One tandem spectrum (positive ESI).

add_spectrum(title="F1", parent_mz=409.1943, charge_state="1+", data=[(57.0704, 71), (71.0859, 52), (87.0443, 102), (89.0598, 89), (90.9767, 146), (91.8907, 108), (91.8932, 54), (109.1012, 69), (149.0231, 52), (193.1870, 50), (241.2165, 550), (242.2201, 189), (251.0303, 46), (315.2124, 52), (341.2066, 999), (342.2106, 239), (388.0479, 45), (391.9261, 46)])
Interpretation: Small ions: 109.1012 C8H13+, 89.0598 C4H9O2+, 87.0443 C4H7O2+, 71.0859 C5H11+, 57.0704 C4H9+. No confident formula. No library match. RT = 5.9 min

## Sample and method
Species: Homo sapiens
Mass spectrometer: Q Exactive
Study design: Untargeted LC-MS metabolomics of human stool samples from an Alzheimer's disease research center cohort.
Material: stool
Study: U19 Stanford ADRC Samples
Repository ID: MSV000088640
